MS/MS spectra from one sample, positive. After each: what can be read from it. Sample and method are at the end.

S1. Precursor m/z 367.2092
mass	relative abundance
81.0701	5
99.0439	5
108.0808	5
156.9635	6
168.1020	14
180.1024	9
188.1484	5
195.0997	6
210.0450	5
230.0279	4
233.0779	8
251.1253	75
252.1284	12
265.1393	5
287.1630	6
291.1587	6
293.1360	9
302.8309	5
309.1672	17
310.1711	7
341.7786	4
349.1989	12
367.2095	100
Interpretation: Likely formula C18H32O6 ([M+Na]+, ion C18H32NaO6+). Estimated probability 0.81. Retention 3.2 min.
Annotated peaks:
81.0701 C6H9+
99.0439 C5H7O2+
195.0997 C9H16NaO3+
251.1253 C12H20NaO4+
293.1360 C14H22NaO5+ loss of C4H10O
309.1672 C15H26NaO5+ loss of C3H6O
349.1989 C18H30NaO5+ loss of H2O
367.2095 C18H32NaO6+ (precursor)

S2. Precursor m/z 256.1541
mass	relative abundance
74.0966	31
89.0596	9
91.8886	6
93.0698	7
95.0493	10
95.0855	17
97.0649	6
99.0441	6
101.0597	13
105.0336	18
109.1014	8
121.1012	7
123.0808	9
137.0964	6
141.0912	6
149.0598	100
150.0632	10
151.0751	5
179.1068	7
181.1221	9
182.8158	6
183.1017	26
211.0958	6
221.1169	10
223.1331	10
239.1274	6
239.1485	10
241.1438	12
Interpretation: Composition C13H22NO4+; not identified further. Retention 3.2 min.

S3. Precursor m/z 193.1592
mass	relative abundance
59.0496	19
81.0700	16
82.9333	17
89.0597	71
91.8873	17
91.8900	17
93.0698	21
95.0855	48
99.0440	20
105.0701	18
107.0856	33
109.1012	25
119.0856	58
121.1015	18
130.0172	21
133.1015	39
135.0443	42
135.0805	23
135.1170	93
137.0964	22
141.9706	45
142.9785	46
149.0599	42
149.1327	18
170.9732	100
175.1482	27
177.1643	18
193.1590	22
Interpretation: Tentative composition C13H21O+. Retention 3.0 min.

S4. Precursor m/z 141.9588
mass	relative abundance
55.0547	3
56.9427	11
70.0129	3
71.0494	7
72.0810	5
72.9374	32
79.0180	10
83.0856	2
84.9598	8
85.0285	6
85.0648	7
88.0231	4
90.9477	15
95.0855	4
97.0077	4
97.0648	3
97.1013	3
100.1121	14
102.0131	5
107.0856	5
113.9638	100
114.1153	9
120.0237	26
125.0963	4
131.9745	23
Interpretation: Likely inorganic or metal-containing ion. Estimated probability 0.80. Retention 2.8 min.

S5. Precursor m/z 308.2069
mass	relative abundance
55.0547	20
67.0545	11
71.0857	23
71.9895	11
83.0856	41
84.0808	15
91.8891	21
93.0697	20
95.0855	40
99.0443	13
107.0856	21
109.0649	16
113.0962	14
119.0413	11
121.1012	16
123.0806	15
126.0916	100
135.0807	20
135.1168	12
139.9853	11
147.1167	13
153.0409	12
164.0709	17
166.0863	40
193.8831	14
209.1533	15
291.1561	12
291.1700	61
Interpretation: Tentative composition C14H30NO6+. A better scan would help confirm this. Estimated probability 0.72. Retention 3.0 min.
Annotated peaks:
55.0547 C4H7+
67.0545 C5H7+
71.0857 C5H11+
83.0856 C6H11+
84.0808 C5H10N+
93.0697 C7H9+
95.0855 C7H11+
99.0443 C5H7O2+
107.0856 C8H11+
109.0649 C7H9O+
113.0962 C7H13O+
121.1012 C9H13+
123.0806 C8H11O+
126.0916 C7H12NO+
135.0807 C9H11O+
135.1168 C10H15+
147.1167 C11H15+
164.0709 C9H10NO2+
166.0863 C9H12NO2+
209.1533 C13H21O2+ loss of CH9NO4

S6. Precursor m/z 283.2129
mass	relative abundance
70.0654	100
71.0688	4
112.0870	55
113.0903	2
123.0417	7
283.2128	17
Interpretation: Ranked ion formulas (unconfirmed): C14H27N4O2+ (69% of fragment height). If right, neutral C14H26N4O2, [M+H]+. If C14H27N4O2+: fragment formulas: 112.0870 C5H10N3+, 70.0654 C4H8N+. Retention 2.8 min.

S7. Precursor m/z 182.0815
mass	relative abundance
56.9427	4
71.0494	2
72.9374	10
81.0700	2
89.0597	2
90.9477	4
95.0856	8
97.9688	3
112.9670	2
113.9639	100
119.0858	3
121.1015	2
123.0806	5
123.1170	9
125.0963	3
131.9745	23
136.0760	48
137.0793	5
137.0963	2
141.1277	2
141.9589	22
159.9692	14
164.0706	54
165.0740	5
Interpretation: Likely formula C9H11NO3 ([M+H]+, ion C9H12NO3+). Much of the strong signal is not assigned to this ion. Retention 2.9 min.

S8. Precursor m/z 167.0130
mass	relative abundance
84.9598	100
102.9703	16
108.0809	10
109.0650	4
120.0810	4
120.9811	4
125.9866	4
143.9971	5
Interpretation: Likely inorganic or metal-containing ion. Estimated probability 0.80. Retention 3.1 min.

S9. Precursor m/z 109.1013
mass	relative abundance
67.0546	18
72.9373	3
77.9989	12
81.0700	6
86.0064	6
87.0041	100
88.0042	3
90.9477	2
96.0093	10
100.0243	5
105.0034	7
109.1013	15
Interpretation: Composition C8H13+; not identified further. A better scan would help confirm this. Much of the strong signal is not assigned to this ion. Retention 2.9 min.

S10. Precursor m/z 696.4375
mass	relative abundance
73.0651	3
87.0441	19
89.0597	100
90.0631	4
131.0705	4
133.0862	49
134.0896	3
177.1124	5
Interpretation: [M+NH4]+ of C30H62O16, probably HO-PEG15-OH, OCCOCCOCCOCCOCCOCCOCCOCCOCCOCCOCCOCCOCCOCCOCCO. Likely class: Organooxygen compounds. Estimated probability 0.89. Retention 2.9 min.
Annotated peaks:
87.0441 C4H7O2+
89.0597 C4H9O2+
131.0705 C6H11O3+
133.0862 C6H13O3+
177.1124 C8H17O4+
Possible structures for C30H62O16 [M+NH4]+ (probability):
HO-PEG15-OH, OCCOCCOCCOCCOCCOCCOCCOCCOCCOCCOCCOCCOCCOCCOCCO 89%
not listed 11%

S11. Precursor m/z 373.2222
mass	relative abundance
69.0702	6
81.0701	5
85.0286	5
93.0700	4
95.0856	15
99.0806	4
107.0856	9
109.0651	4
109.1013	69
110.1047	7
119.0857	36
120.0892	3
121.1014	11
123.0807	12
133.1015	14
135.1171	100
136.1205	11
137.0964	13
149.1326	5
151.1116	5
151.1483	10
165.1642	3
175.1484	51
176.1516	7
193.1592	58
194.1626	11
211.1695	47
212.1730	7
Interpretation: Likely formula C19H32O7 ([M+H]+, ion C19H33O7+). Likely class: Fatty Acyls. Estimated probability 0.98. Retention 3.0 min.
Annotated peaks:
69.0702 C5H9+
81.0701 C6H9+
85.0286 C4H5O2+
93.0700 C7H9+
95.0856 C7H11+
99.0806 C6H11O+
107.0856 C8H11+
109.0651 C7H9O+
109.1013 C8H13+
119.0857 C9H11+
121.1014 C9H13+
123.0807 C8H11O+
133.1015 C10H13+
135.1171 C10H15+
137.0964 C9H13O+
149.1326 C11H17+
151.1116 C10H15O+
151.1483 C11H19+
175.1484 C13H19+
193.1592 C13H21O+
211.1695 C13H23O2+
Possible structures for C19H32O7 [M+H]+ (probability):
CC1=CC(=O)CC(C)(C)C1CCC(C)OC1OC(CO)C(O)C(O)C1O 12%
not listed 88%

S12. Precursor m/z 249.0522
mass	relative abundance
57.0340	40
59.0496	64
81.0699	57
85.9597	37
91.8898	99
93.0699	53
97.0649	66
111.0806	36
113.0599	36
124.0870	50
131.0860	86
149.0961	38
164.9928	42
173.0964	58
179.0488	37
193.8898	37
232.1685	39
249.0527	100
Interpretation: Tentative composition C11H14KO4+. A better scan would help confirm this. Estimated probability 0.76. Retention 3.2 min.
Annotated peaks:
57.0340 C3H5O+
59.0496 C3H7O+
81.0699 C6H9+
93.0699 C7H9+
97.0649 C6H9O+
111.0806 C7H11O+
113.0599 C6H9O2+
131.0860 C10H11+
149.0961 C10H13O+ loss of CHKO3
249.0527 C11H14KO4+ (precursor)

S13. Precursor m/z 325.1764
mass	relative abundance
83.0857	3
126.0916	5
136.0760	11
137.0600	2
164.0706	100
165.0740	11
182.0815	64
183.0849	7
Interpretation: Tentative composition C16H25N2O5+. This spectrum alone may not be enough to confirm it. Estimated probability 0.66. Retention 2.9 min.
Annotated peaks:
126.0916 C7H12NO+
136.0760 C8H10NO+
164.0706 C9H10NO2+
182.0815 C9H12NO3+

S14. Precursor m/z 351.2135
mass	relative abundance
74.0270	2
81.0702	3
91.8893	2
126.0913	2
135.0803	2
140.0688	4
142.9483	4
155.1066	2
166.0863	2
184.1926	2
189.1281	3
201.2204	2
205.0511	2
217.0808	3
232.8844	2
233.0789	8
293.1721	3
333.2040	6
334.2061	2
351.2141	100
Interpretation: Tentative composition C18H32NaO5+. A better scan would help confirm this. Retention 3.2 min.

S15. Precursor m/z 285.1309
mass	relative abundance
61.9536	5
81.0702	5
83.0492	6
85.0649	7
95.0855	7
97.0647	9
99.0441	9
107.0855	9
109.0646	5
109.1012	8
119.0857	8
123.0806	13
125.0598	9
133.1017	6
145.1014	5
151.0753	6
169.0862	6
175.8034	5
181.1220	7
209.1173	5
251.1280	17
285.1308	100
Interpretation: Composition C12H22NaO6+; not identified further. This ion alone may not settle the call. Estimated probability 0.98. Retention 2.9 min.
Annotated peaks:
81.0702 C6H9+
83.0492 C5H7O+
85.0649 C5H9O+
95.0855 C7H11+
97.0647 C6H9O+
99.0441 C5H7O2+
107.0855 C8H11+
109.0646 C7H9O+
109.1012 C8H13+
119.0857 C9H11+
123.0806 C8H11O+
125.0598 C7H9O2+
133.1017 C10H13+
145.1014 C11H13+
151.0753 C9H11O2+
169.0862 C9H13O3+
181.1220 C11H17O2+
209.1173 C12H17O3+ loss of H5NaO3
285.1308 C12H22NaO6+ (precursor)

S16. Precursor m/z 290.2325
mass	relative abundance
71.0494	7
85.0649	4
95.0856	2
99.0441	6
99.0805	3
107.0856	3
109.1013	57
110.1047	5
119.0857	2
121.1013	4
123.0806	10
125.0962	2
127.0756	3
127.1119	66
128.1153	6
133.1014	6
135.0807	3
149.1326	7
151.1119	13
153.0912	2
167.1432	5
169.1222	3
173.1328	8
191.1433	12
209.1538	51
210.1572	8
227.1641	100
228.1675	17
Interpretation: Likely formula C15H28O4 ([M+NH4]+, ion C15H32NO4+). Estimated probability 0.85. Retention 2.9 min.
Annotated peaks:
71.0494 C4H7O+
85.0649 C5H9O+
99.0441 C5H7O2+
109.1013 C8H13+
121.1013 C9H13+
123.0806 C8H11O+
127.1119 C8H15O+
133.1014 C10H13+
149.1326 C11H17+
151.1119 C10H15O+
173.1328 C13H17+
191.1433 C13H19O+ loss of C2H13NO3
209.1538 C13H21O2+ loss of C2H11NO2
227.1641 C13H23O3+ loss of C2H9NO

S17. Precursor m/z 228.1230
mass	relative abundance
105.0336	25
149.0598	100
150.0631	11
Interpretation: [M+NH4]+ of C11H14O4, probably 2-(2-Hydroxyethoxy)ethyl benzoate, O=C(OCCOCCO)c1ccccc1. Estimated probability 0.82. Retention 3.2 min.
Annotated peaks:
105.0336 C7H5O+ benzoyl
149.0598 C9H9O2+ loss of C2H9NO2
Possible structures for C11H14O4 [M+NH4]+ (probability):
2-(2-Hydroxyethoxy)ethyl benzoate, O=C(OCCOCCO)c1ccccc1 82%
not listed 18%

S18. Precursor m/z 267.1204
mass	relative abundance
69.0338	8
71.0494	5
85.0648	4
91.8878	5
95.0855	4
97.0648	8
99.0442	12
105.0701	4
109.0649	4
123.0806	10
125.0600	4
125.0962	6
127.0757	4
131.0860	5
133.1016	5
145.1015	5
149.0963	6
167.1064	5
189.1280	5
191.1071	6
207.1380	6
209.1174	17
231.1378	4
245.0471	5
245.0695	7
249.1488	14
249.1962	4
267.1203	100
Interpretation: Likely formula C12H20O5 ([M+Na]+, ion C12H20NaO5+). Estimated probability 0.83. Retention 3.1 min.
Annotated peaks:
69.0338 C4H5O+
71.0494 C4H7O+
85.0648 C5H9O+
95.0855 C7H11+
97.0648 C6H9O+
99.0442 C5H7O2+
105.0701 C8H9+
109.0649 C7H9O+
123.0806 C8H11O+
125.0600 C7H9O2+
125.0962 C8H13O+
127.0757 C7H11O2+
131.0860 C10H11+
133.1016 C10H13+
145.1015 C11H13+
149.0963 C10H13O+
167.1064 C10H15O2+
191.1071 C12H15O2+ loss of H5NaO3
209.1174 C12H17O3+ loss of H3NaO2
267.1203 C12H20NaO5+ (precursor)

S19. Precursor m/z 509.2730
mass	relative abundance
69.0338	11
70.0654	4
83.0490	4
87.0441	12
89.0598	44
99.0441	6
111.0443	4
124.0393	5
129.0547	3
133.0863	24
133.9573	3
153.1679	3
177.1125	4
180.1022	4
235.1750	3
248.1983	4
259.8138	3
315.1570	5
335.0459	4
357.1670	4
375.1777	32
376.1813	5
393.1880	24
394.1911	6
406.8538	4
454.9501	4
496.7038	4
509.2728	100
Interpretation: Tentative composition C25H42NaO9+. This ion alone may not settle the call. Estimated probability 0.60. Retention 3.0 min.
Annotated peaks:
69.0338 C4H5O+
83.0490 C5H7O+
87.0441 C4H7O2+
89.0598 C4H9O2+
99.0441 C5H7O2+
111.0443 C6H7O2+
129.0547 C6H9O3+
133.0863 C6H13O3+
177.1125 C8H17O4+
315.1570 C17H24NaO4+
375.1777 C19H28NaO6+
393.1880 C19H30NaO7+
509.2728 C25H42NaO9+ (precursor)
